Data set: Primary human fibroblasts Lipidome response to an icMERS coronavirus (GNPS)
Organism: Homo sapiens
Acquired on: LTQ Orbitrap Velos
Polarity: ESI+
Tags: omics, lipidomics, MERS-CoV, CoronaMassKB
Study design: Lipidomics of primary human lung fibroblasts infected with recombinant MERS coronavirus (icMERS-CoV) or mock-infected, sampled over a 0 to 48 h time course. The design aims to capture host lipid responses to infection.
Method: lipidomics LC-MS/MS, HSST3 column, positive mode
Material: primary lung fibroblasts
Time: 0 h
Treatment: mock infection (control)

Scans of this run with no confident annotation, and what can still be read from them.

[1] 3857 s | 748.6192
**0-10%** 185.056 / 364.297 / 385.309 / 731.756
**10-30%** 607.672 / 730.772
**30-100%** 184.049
Tentative composition C42H87NO7P+. Estimated probability 0.82.

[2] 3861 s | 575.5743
**10-30%** 121.101 [C9H13+] / 123.080 [C8H11O+] / 125.132 [C9H17+] / 127.075 [C7H11O2+] / 141.091 [C8H13O2+] / 151.111 [C10H15O+] / 165.127 [C11H17O+] / 169.122 [C10H17O2+] / 179.142 [C12H19O+] / 179.179 [C13H23+] / 183.137 [C11H19O2+] / 193.194 [C14H25+] / 197.153 [C12H21O2+] / 557.565 [C39H73O+ (H2O lost)]
**30-100%** 95.085 [C7H11+] / 97.101 [C7H13+] / 109.101 [C8H13+] / 111.117 [C8H15+] / 113.059 [C6H9O2+] / 123.116 [C9H15+] / 137.096 [C9H13O+] / 137.132 [C10H17+] / 151.148 [C11H19+] / 155.106 [C9H15O2+] / 165.163 [C12H21+] / 252.268 / 253.271 / 575.578 [C39H75O2+ (precursor)]
Tentative composition C39H75O2+. Estimated probability 0.56.

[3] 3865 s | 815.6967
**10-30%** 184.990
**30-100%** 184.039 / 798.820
Ion formula C47H96N2O6P+; adduct and structure open.

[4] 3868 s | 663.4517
**0-10%** 95.085 / 663.453 [C42H64O4P+ (precursor)]
**10-30%** 439.202 [C26H32O4P+] / 607.389 [C38H56O4P+ (C4H8 lost)]
**30-100%** 495.264 [C30H40O4P+] / 551.326 [C34H48O4P+]
Likely Tris(2,4-di-tert-butylphenyl)phosphate, CC(C)(C)c1ccc(OP(=O)(Oc2ccc(C(C)(C)C)cc2C(C)(C)C)Oc2ccc(C(C)(C)C)cc2C(C)(C)C)c(C(C)(C)C)c1 or a close isomer (C42H63O4P, [M+H]+). Likely class: Organic phosphoric acids and derivatives. Estimated probability 0.75.
Structure candidates for C42H63O4P [M+H]+, most likely first: Tris(2,4-di-tert-butylphenyl)phosphate, CC(C)(C)c1ccc(OP(=O)(Oc2ccc(C(C)(C)C)cc2C(C)(C)C)Oc2ccc(C(C)(C)C)cc2C(C)(C)C)c(C(C)(C)C)c1 (0.40); tris(3,5-ditert-butylphenyl) phosphate, CC(C)(C)c1cc(OP(=O)(Oc2cc(C(C)(C)C)cc(C(C)(C)C)c2)Oc2cc(C(C)(C)C)cc(C(C)(C)C)c2)cc(C(C)(C)C)c1 (0.04); something else (0.56)

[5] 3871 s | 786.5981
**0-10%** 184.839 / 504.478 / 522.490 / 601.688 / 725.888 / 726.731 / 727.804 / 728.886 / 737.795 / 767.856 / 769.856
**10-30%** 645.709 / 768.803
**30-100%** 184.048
Tentative composition C44H85NO8P+. Likely class: Glycerophospholipids. Estimated probability 0.77.

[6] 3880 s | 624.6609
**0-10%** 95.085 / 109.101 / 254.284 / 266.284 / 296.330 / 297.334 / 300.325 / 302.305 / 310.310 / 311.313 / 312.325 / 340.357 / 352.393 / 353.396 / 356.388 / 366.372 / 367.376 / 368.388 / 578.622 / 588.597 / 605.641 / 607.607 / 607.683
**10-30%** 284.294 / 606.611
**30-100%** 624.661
Reads as inorganic or metal-containing ion. This scan alone may not settle the call. Estimated probability 0.76.

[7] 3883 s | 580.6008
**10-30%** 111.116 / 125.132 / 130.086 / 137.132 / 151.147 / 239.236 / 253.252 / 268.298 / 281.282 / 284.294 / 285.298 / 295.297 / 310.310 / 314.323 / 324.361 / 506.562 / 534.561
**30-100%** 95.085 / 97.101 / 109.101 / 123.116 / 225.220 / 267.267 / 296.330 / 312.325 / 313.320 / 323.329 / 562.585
Precursor loses C2H6O to 534.561. Low-mass fragments fit 151.147 C11H19+, 137.132 C10H17+, 125.132 C9H17+, 123.116 C9H15+, 111.116 C8H15+, 109.101 C8H13+, 97.101 C7H13+, 95.085 C7H11+.

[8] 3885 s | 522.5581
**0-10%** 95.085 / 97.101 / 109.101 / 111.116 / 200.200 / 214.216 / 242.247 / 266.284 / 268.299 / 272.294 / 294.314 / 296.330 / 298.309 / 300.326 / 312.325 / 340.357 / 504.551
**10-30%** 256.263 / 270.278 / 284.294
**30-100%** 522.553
Ranked ion formulas (unconfirmed): C35H72NO+ 0.89. If right, neutral C35H71NO, [M+H]+. Assuming C35H72NO+: assigned ions: 504.551 C35H70N+, 340.357 C22H46NO+, 312.325 C20H42NO+, 300.326 C19H42NO+, 298.309 C19H40NO+, 296.330 C20H42N+, 294.314 C20H40N+, 284.294 C18H38NO+, 272.294 C17H38NO+, 270.278 C17H36NO+, 268.299 C18H38N+, 266.284 C18H36N+, 256.263 C16H34NO+, 242.247 C15H32NO+, 214.216 C13H28NO+, 200.200 C12H26NO+, 111.116 C8H15+, 109.101 C8H13+, 97.101 C7H13+, 95.085 C7H11+.

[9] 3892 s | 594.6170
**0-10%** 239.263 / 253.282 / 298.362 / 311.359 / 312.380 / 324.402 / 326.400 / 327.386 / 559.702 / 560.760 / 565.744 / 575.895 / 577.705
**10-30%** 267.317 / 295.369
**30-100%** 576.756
Tentative composition C39H80NO2+. This scan alone may not settle the call.

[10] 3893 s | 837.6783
**0-10%** 615.624 / 633.639 / 778.604
**10-30%** 146.981 [C2H5NaO4P+] / 184.073 / 654.613
**30-100%** 655.617 / 779.610
Ion formula C47H95N2NaO6P+; adduct and structure open. Estimated probability 0.96.

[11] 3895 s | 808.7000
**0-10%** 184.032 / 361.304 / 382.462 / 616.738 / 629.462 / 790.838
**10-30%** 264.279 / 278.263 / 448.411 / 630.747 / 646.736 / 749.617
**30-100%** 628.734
Tentative composition C49H94NO7+. This scan alone may not settle the call. Some main peaks are unassigned, so the spectrum may be mixed.

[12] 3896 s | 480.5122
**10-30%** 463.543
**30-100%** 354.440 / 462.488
Tentative composition C32H66NO+.

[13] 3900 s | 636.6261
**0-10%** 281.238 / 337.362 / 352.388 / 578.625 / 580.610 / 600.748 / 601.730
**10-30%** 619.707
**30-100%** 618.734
Tentative composition C41H82NO3+.

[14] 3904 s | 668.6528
**0-10%** 95.085 [C7H11+] / 97.101 / 109.101 [C8H13+] / 123.117 / 252.268 [C17H34N+] / 270.278 [C17H36NO+] / 283.262 [C18H35O2+] / 312.297 / 324.361 [C22H46N+] / 352.392 / 468.475 / 482.492 [C31H64NO2+] / 496.507 [C32H66NO2+] / 510.522 [C33H68NO2+] / 524.538 [C34H70NO2+] / 538.554 [C35H72NO2+] / 552.569 [C36H74NO2+] / 566.585 [C37H76NO2+] / 580.600
**10-30%** 265.252 [C18H33O+] / 311.293 [C20H39O2+] / 368.388 [C24H50NO+] / 632.631 [C42H82NO2+ (2 H2O lost)]
**30-100%** 264.268 [C18H34N+] / 282.278 [C18H36NO+] / 300.289 [C18H38NO2+] / 318.299 [C18H40NO3+] / 650.641 [C42H84NO3+ (H2O lost)]
Tentatively the lipid Cer 42:0;O3 (C42H85NO4, [M+H]+). Estimated probability 0.70.

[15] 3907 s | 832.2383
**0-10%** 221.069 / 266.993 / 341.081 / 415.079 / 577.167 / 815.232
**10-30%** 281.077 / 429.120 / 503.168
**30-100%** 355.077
Reads as siloxane background ion. This scan alone may not settle the call. Estimated probability 0.93.
